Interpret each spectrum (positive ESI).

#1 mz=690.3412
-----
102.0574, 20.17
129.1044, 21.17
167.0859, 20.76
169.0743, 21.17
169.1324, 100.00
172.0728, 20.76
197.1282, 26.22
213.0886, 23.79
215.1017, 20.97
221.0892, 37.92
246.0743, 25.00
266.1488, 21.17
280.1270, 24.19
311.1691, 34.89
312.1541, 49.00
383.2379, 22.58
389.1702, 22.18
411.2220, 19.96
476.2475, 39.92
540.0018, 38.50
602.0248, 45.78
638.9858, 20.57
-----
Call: Ion C32H48N7O10+, likely [M+H]+ of C32H47N7O10; structure open. This scan alone may not settle the call. (p = 0.78). Retention 4.0 min.
Candidates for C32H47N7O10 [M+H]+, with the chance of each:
- 0.13 CC(C)C(N)C(=O)NC(CC(=O)O)C(=O)N1CCCC1C(=O)NC(C(=O)NC(CC(N)=O)C(=O)NC(Cc1ccccc1)C(=O)O)C(C)C (in silico)
- 0.87 none of these
Peak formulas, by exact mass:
- 167.0859 = C13H11+
- 197.1282 = C10H17N2O2+
- 213.0886 = C10H9N6+
- 215.1017 = C9H15N2O4+
- 246.0743 = C11H10N4O3+•
- 266.1488 = C13H20N3O3+
- 311.1691 = C13H27O8+
- 312.1541 = C14H22N3O5+
- 389.1702 = C20H25N2O6+

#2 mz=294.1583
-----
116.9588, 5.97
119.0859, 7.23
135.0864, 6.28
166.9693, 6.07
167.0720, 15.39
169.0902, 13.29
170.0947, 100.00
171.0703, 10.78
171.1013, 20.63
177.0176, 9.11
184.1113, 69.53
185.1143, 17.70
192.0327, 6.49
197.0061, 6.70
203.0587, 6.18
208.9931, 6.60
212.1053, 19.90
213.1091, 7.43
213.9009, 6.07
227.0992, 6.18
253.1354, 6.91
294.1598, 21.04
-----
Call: Composition C18H20N3O+; not identified further. This scan alone may not settle the call. Some main peaks are unassigned, so the spectrum may be mixed. Retention 4.1 min.

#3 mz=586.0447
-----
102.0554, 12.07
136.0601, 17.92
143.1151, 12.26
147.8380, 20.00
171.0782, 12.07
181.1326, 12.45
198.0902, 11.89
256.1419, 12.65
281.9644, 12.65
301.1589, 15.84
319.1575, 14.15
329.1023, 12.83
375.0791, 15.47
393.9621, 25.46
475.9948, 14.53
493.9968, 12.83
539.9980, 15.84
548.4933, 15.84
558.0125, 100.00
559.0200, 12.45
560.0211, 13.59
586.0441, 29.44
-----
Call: Low-mass fragments fit 102.0554 C4H8NO2+. Retention 3.1 min.

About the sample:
Organism: Homo sapiens
Acquired on: maXis
Method: aqueous extract, maXis
Material: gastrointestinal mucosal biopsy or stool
Dataset: Human dataset
Keywords: Human, Gastrointestinal tract
Accession: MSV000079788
